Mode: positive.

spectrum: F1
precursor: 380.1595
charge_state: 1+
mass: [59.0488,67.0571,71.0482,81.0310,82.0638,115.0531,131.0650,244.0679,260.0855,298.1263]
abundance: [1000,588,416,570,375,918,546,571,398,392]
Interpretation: Small ions: 59.0488 C3H7O+. It comes off at 1.5 min.

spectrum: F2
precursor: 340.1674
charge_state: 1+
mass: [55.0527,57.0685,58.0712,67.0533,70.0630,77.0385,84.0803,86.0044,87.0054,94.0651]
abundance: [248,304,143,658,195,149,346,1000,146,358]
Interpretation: Candidate ion formulas, none certain: C16H26N3O3S+ (76% of fragment height). Small ions: 94.0651 C6H8N+, 84.0803 C5H10N+, 77.0385 C6H5+, 57.0685 C4H9+, 55.0527 C4H7+. Commonly read as 84.0803 (lysine or pipecolate immonium), though other structures fit. It comes off at 1.5 min.

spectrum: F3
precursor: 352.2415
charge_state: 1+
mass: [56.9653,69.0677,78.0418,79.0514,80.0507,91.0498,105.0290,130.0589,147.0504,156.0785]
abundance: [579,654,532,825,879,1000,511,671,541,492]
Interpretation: Small ions: 80.0507 C5H6N+. It comes off at 1.6 min.

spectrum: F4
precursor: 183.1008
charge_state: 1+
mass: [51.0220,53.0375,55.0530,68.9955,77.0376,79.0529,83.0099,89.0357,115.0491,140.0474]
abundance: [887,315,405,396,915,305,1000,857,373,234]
ann: ["C4H3+","C4H5+","C4H7+","C3HO2+","C6H5+","C6H7+",null,null,null,null]
Interpretation: Likely formula C10H14O3 ([M+H]+, ion C10H15O3+). It comes off at 1.6 min.
Candidates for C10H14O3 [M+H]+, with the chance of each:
  0.07 Germicidin J, CCCCc1cc(O)c(C)c(=O)o1
  0.06 2-cyclohexyloxy-2H-furan-5-one, O=C1C=CC(OC2CCCCC2)O1
  0.04 Annularin D, CCCc1oc(=O)cc(OC)c1C
  0.83 something else

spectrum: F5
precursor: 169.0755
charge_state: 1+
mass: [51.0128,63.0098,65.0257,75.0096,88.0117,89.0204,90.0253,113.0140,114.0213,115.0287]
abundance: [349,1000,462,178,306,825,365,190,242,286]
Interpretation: The ion is C11H9N2+. This scan alone may not settle the call. Much of the strong signal is not assigned to this ion. It comes off at 1.6 min.

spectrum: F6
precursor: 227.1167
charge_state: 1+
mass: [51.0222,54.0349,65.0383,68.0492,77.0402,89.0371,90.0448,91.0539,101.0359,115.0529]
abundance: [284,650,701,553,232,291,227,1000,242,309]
ann: ["C4H3+","C3H4N+","C5H5+","C4H6N+",null,"C7H5+",null,"C7H7+",null,"C9H7+"]
Interpretation: Tentative composition C14H15N2O+. This scan alone may not settle the call. It comes off at 1.6 min.

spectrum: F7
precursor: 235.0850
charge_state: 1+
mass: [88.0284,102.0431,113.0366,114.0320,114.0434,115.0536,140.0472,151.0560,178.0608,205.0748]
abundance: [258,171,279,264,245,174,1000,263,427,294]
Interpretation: Tentative composition C15H11N2O+. This scan alone may not settle the call. Much of the strong signal is not assigned to this ion. It comes off at 1.7 min.

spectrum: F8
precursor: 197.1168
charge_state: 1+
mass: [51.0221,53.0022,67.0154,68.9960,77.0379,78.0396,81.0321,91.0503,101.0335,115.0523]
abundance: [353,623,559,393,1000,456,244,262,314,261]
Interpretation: Tentative composition C11H17O3+. It comes off at 1.7 min.

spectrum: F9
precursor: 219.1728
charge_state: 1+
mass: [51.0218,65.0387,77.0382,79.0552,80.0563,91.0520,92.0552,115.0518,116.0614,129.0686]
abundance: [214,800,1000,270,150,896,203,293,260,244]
ann: ["C4H3+","C5H5+","C6H5+","C6H7+",null,null,null,null,null,null]
Interpretation: The ion is C15H23O+. This scan alone may not settle the call. It comes off at 1.7 min.

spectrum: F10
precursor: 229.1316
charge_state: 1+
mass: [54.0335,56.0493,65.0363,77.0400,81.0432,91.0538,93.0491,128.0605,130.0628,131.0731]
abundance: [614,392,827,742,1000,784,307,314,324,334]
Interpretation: Tentative composition C14H17N2O+. This scan alone may not settle the call. It comes off at 1.7 min.

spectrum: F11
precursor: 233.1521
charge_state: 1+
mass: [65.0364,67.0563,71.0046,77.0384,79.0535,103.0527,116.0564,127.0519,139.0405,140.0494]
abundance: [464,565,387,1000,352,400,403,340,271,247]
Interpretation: Tentative composition C15H21O2+. Much of the strong signal is not assigned to this ion. It comes off at 1.8 min.

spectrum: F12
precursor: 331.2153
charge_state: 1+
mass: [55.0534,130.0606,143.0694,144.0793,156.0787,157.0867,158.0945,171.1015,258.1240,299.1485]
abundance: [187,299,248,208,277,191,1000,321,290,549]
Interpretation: Tentative composition C23H27N2+. Much of the strong signal is not assigned to this ion. It comes off at 1.8 min.

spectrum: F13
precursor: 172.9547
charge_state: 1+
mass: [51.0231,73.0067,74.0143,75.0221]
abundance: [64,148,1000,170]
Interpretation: Reads as inorganic or metal-containing ion. This scan alone may not settle the call. It comes off at 1.8 min.

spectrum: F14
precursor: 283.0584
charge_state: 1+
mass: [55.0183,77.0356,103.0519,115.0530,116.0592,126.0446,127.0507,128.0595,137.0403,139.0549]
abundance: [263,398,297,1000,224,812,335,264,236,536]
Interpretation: The ion is C16H11O5+. It comes off at 1.8 min.

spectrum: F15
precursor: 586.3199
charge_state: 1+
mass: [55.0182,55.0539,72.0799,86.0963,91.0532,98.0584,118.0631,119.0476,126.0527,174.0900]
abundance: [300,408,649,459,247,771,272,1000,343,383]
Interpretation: Small ions: 86.0963 C5H12N+, 72.0799 C4H10N+, 55.0539 C4H7+, 55.0182 C3H3O+. Commonly read as 86.0963 (leucine or isoleucine immonium), though other structures fit. It comes off at 1.8 min.

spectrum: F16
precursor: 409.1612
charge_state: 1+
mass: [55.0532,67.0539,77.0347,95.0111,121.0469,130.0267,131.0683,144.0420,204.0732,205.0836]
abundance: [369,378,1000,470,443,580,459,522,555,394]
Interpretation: Small ions: 55.0532 C4H7+. It comes off at 1.8 min.

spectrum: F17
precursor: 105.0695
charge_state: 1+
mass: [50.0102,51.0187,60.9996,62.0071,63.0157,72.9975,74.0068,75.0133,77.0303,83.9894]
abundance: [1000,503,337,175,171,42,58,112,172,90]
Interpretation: The ion is C8H9+. Much of the strong signal is not assigned to this ion. It comes off at 1.9 min.

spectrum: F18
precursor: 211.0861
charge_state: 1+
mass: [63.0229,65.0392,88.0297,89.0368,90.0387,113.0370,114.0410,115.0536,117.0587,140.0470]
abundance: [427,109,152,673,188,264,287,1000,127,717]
ann: ["C5H3+","C5H5+",null,"C7H5+",null,"C9H5+ (loss of C4H6N2O)",null,"C9H7+ (loss of C4H4N2O)",null,null]
Interpretation: Likely formula C13H10N2O ([M+H]+, ion C13H11N2O+). It comes off at 1.9 min.

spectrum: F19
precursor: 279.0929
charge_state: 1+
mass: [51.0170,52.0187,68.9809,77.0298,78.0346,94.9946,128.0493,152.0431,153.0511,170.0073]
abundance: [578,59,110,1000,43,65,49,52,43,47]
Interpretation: Tentative composition C8H15N4O7+. This scan alone may not settle the call. Much of the strong signal is not assigned to this ion. It comes off at 1.9 min.

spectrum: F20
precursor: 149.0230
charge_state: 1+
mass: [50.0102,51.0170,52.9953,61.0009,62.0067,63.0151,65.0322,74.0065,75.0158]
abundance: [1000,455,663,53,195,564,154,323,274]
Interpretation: Tentative composition C8H5O3+. Much of the strong signal is not assigned to this ion. It comes off at 2.0 min.

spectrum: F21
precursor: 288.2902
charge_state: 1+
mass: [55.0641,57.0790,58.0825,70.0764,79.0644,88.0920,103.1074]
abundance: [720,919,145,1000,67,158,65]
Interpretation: The ion is C17H38NO2+. This scan alone may not settle the call. Much of the strong signal is not assigned to this ion. It comes off at 2.0 min.

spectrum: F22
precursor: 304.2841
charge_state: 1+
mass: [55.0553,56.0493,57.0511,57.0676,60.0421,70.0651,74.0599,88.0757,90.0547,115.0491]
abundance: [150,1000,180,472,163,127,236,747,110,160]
ann: ["C4H7+","C3H6N+",null,null,null,"C4H8N+","C3H8NO+","C4H10NO+","C3H8NO2+",null]
Interpretation: Likely formula C17H37NO3 ([M+H]+, ion C17H38NO3+). It comes off at 2.1 min.
Candidates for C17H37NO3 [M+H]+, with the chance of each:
  0.12 N,N-bis(2-hydroxyethyl)tridecan-1-amine oxide, CCCCCCCCCCCCC[N+]([O-])(CCO)CCO
  0.03 CCCCCCCCCCCC[N+]([O-])(CCO)CCCO (in silico)
  0.85 something else

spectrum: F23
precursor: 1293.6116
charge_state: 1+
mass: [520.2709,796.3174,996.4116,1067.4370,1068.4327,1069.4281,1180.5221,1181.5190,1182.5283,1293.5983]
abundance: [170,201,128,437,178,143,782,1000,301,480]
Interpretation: [M+Na]+ of C62H86N12O17; a weak lead is Actinomycin X0(beta), Cc1c2oc3c(C)ccc(C(=O)NC4C(=O)NC(C(C)C)C(=O)N5CCCC5C(=O)N(C)CC(=O)N(C)C(C(C)C)C(=O)OC4C)c3nc-2c(C(=O)NC2C(=O)NC(C(C)C)C(=O)N3CC(O)CC3C(=O)N(C)CC(=O)N(C)C(C(C)C)C(=O)OC2C)c(N)c1=O or something close to it. It comes off at 2.2 min.
Candidates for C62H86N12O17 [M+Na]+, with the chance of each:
  0.21 Actinomycin X0(beta), Cc1c2oc3c(C)ccc(C(=O)NC4C(=O)NC(C(C)C)C(=O)N5CCCC5C(=O)N(C)CC(=O)N(C)C(C(C)C)C(=O)OC4C)c3nc-2c(C(=O)NC2C(=O)NC(C(C)C)C(=O)N3CC(O)CC3C(=O)N(C)CC(=O)N(C)C(C(C)C)C(=O)OC2C)c(N)c1=O
  0.07 Cc1c2oc3c(C)ccc(C(=O)NC4C(=O)NC(C(C)C)C(=O)N5CC(O)CC5C(=O)N(C)CC(=O)N(C)C(C(C)C)C(=O)OC4C)c3nc-2c(C(=O)NC2C(=O)NC(C(C)C)C(=O)N3CCCC3C(=O)N(C)CC(=O)N(C)C(C(C)C)C(=O)OC2C)c(N)c1=O
  0.72 something else

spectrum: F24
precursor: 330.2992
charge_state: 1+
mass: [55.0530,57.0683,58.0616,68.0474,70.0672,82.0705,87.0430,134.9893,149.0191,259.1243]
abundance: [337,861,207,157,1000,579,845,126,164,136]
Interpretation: The ion is C19H40NO3+. This scan alone may not settle the call. Much of the strong signal is not assigned to this ion. It comes off at 2.2 min.

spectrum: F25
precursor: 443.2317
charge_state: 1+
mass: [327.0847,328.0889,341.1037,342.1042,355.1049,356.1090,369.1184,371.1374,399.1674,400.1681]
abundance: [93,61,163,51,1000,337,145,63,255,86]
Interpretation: The ion is C28H31N2O3+. Much of the strong signal is not assigned to this ion. It comes off at 2.2 min.

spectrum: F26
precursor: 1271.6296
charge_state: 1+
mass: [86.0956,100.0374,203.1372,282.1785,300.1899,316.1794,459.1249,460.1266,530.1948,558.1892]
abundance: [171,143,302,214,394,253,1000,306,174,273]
ann: ["C5H12N+",null,null,null,null,null,null,null,null,null]
Interpretation: Likely formula C62H86N12O17 ([M+H]+, ion C62H87N12O17+). Class: Peptidomimetics. It comes off at 2.2 min.
Candidates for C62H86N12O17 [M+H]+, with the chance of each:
  0.10 Cc1c2oc3c(C)ccc(C(=O)NC4C(=O)NC(C(C)C)C(=O)N5CC(O)CC5C(=O)N(C)CC(=O)N(C)C(C(C)C)C(=O)OC4C)c3nc-2c(C(=O)NC2C(=O)NC(C(C)C)C(=O)N3CCCC3C(=O)N(C)CC(=O)N(C)C(C(C)C)C(=O)OC2C)c(N)c1=O
  0.09 Actinomycin X0(beta), Cc1c2oc3c(C)ccc(C(=O)NC4C(=O)NC(C(C)C)C(=O)N5CCCC5C(=O)N(C)CC(=O)N(C)C(C(C)C)C(=O)OC4C)c3nc-2c(C(=O)NC2C(=O)NC(C(C)C)C(=O)N3CC(O)CC3C(=O)N(C)CC(=O)N(C)C(C(C)C)C(=O)OC2C)c(N)c1=O
  0.04 Cc1c2oc3c(C)c(O)c(N)c(C(=O)NC4C(=O)NC(C(C)C)C(=O)N5CCCC5C(=O)N(C)CC(=O)N(C)C(C(C)C)C(=O)OC4C)c3nc-2c(C(=O)NC2C(=O)NC(C(C)C)C(=O)N3CCCC3C(=O)N(C)CC(=O)N(C)C(C(C)C)C(=O)OC2C)cc1=O
  0.77 something else

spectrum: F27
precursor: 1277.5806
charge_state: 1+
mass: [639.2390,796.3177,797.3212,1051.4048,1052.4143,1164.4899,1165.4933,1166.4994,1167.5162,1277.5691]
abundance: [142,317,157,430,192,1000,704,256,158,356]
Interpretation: Tentative composition C61H82N12NaO17+. It comes off at 2.2 min.

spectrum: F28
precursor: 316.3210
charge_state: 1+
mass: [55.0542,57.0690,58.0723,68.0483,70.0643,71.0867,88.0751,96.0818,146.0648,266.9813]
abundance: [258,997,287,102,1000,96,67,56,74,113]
ann: ["C4H7+","C4H9+",null,"C4H6N+","C4H8N+","C5H11+","C4H10NO+","C6H10N+",null,null]
Interpretation: [M+H]+ of C19H41NO2; a weak lead is 2-[2-hydroxyethyl(pentadecyl)amino]ethanol, CCCCCCCCCCCCCCCN(CCO)CCO or something close to it. It comes off at 2.3 min.
Candidates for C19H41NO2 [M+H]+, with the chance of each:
  0.55 2-[2-hydroxyethyl(pentadecyl)amino]ethanol, CCCCCCCCCCCCCCCN(CCO)CCO
  0.45 something else

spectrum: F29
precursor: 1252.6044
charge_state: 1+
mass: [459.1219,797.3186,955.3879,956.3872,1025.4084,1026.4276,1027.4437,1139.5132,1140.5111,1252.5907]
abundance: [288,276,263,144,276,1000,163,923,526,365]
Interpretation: Likely formula C60H84N12O16 ([M+Na]+, ion C60H84N12NaO16+). What was isolated is the M+1 isotope of that ion. It comes off at 2.3 min.

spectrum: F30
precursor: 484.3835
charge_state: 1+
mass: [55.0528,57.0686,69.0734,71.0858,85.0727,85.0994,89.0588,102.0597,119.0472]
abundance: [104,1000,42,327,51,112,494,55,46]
ann: ["C4H7+","C4H9+",null,"C5H11+",null,"C6H13+","C4H9O2+",null,"C8H7O+"]
Interpretation: [M+NH4]+ of C24H50O8; a weak lead is CCCCCCCCCCOCCOCCOCCOCCOCCOCCOCCO or something close to it. It comes off at 2.3 min.
Candidates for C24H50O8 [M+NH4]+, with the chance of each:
  0.50 CCCCCCCCCCOCCOCCOCCOCCOCCOCCOCCO
  0.05 CC(C)CCCCCCCOCCOCCOCCOCCOCCOCCOCCO
  0.04 CCCCCCCCOCCOCCOCCOCCOCCOCCOCCOCC
  0.41 something else

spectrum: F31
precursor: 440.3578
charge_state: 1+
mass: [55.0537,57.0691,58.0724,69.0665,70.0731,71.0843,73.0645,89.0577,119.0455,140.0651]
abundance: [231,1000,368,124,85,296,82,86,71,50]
ann: ["C4H7+","C4H9+",null,null,null,"C5H11+","C4H9O+",null,null,null]
Interpretation: Likely formula C22H46O7 ([M+NH4]+, ion C22H50NO7+). It comes off at 2.3 min.
Candidates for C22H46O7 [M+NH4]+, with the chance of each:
  0.50 CCCCCCCCCCOCCOCCOCCOCCOCCOCCO
  0.50 something else

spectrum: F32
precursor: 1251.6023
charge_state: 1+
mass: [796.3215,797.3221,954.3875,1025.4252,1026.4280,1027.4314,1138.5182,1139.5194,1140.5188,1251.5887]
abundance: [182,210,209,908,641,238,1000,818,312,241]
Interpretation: Likely formula C60H84N12O16 ([M+Na]+, ion C60H84N12NaO16+). It comes off at 2.3 min.
Candidates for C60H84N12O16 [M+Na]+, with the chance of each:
  0.07 Actinomycin D4, CC1=C2Oc3c(C)ccc(C(=O)NC4C(=O)NC(C)C(=O)N5CCCC5C(=O)N(C)CC(=O)N(C)C(C(C)C)C(=O)OC4C)c3NC2C(C(=O)NC2C(=O)NC(C(C)C)C(=O)N3CCCC3C(=O)N(C)CC(=O)N(C)C(C(C)C)C(=O)OC2C)=C(N)C1=O
  0.05 Cc1c2oc3c(C)ccc(C(=O)NC4C(=O)NC(C(C)C)C(=O)N(C)CC(=O)N(C)CC(=O)N(C)C(C(C)C)C(=O)OC4C)c3nc-2c(C(=O)NC2C(=O)NC(C(C)C)C(=O)N3CCCC3C(=O)N(C)CC(=O)N(C)C(C(C)C)C(=O)OC2C)c(N)c1=O
  0.05 Cc1c2oc3c(C)ccc(C(=O)NC4C(=O)NC(C(C)C)C(=O)N5CCCC5C(=O)N(C)CC(=O)N(C)C(C(C)C)C(=O)OC4C)c3nc-2c(C(=O)NC2CC(C)OC(=O)C(C(C)C)N(C)C(=O)N(C)C(=O)CN(C)C(=O)C(C(C)C)NC2=O)c(N)c1=O
  0.04 Actinomycin F9, Cc1c2oc3c(C)ccc(C(=O)NC4C(O)=NC(C(C)C)C(=O)N5CCCC5C(=O)N(C)CC(=O)N(C)C(C(C)C)C(=O)OC4C)c3nc-2c(C(=O)NC2C(O)=NC(C(C)C)C(=O)N(C)CC(=O)N(C)CC(=O)N(C)C(C(C)C)C(=O)OC2C)c(N)c1=O
  0.79 something else

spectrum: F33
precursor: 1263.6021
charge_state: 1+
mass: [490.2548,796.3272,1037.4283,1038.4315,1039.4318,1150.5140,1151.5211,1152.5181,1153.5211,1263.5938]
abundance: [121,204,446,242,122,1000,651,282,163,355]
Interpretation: Likely formula C61H84N12O16 ([M+Na]+, ion C61H84N12NaO16+). It comes off at 2.4 min.
Candidates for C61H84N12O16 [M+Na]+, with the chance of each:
  0.23 Cc1c2oc3c(C)ccc(C(=O)NC4C(=O)NC(C(C)C)C(=O)N5CCCC5C(=O)N(C)CC(=O)N(C)C(C(C)C)C(=O)OC4C)c3nc-2c(C(=O)NC2C(=O)NC(C(C)C)C(=O)N3CCC3C(=O)N(C)CC(=O)N(C)C(C(C)C)C(=O)OC2C)c(N)c1=O
  0.05 Azetomycin I, Cc1c2oc3c(C)ccc(C(=O)NC4C(O)=NC(C(C)C)C(=O)N5CCC5C(=O)N(C)CC(=O)N(C)C(C(C)C)C(=O)OC4C)c3nc-2c(C(=O)NC2C(O)=NC(C(C)C)C(=O)N3CCCC3C(=O)N(C)CC(=O)N(C)C(C(C)C)C(=O)OC2C)c(N)c1=O
  0.04 Actinomycin Do, Cc1c2oc3c(C)ccc(C(=O)NC4C(O)=NC(C(C)C)C(=O)N5CCCC5C(=O)N(C)CC(=O)N(C)C(C(C)C)C(=O)OC4C)c3nc-2c(C(=O)NC2C(O)=NC(C(C)C)C(=O)N3CCCC3C(O)=NCC(=O)N(C)C(C(C)C)C(=O)OC2C)c(N)c1=O
  0.68 something else

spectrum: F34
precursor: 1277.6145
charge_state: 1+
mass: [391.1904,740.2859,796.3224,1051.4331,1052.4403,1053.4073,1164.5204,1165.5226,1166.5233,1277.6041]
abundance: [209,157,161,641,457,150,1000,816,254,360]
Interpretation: [M+Na]+ of C62H86N12O16; probably Actinomycin D-CD, CCC(C)C1NC(=O)C(NC(=O)c2cccc3oc4c(C)c(=O)c(N)c(C(=O)NC5C(=O)NC(C(C)C)C(=O)N6CCCC6C(=O)N(C)CC(=O)N(C)C(C(C)C)C(=O)OC5C)c-4nc23)C(C)OC(=O)C(C(C)C)N(C)C(=O)CN(C)C(=O)C2CCCN2C1=O or a near isomer. It comes off at 2.4 min.
Candidates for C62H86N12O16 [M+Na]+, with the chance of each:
  0.16 Actinomycin D, Cc1c2oc3c(C)ccc(C(=O)NC4C(=O)NC(C(C)C)C(=O)N5CCCC5C(=O)N(C)CC(=O)N(C)C(C(C)C)C(=O)OC4C)c3nc-2c(C(=O)NC2C(=O)NC(C(C)C)C(=O)N3CCCC3C(=O)N(C)CC(=O)N(C)C(C(C)C)C(=O)OC2C)c(N)c1=O
  0.09 Cc1c2oc3c(C)ccc(C(=O)OC(C)C4NC(=O)C(C(C)C)N(C)C(=O)CN(C)C(=O)C5CCCN5C(=O)C(C(C)C)NC4=O)c3nc-2c(C(=O)OC(C)C2NC(=O)C(C(C)C)N(C)C(=O)CN(C)C(=O)C3CCCN3C(=O)C(C(C)C)NC2=O)c(N)c1=O
  0.06 Cc1c2oc3c(C)ccc(C(=O)NC4C(=O)NC(C(C)C)C(=O)N5CCCC5C(=O)N(C)CC(=O)N(C)C(C(C)C)C(=O)OC4C)c3nc-2c(C(=O)NC2C(=O)CC2OC(=O)C(C(C)C)N(C)C(=O)CN(C)C(=O)C2CCCN2C(=O)C(N)C(C)C)c(N)c1=O
  0.05 Actinomycin D-CD, CCC(C)C1NC(=O)C(NC(=O)c2cccc3oc4c(C)c(=O)c(N)c(C(=O)NC5C(=O)NC(C(C)C)C(=O)N6CCCC6C(=O)N(C)CC(=O)N(C)C(C(C)C)C(=O)OC5C)c-4nc23)C(C)OC(=O)C(C(C)C)N(C)C(=O)CN(C)C(=O)C2CCCN2C1=O
  0.64 something else

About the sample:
Species: Antarctic bacteria
Mass spectrometer: Agilent QTOF
Preparation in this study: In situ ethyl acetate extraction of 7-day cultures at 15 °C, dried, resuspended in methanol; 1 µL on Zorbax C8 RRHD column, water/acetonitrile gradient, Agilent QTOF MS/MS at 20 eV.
This injection: medium: M2
Study: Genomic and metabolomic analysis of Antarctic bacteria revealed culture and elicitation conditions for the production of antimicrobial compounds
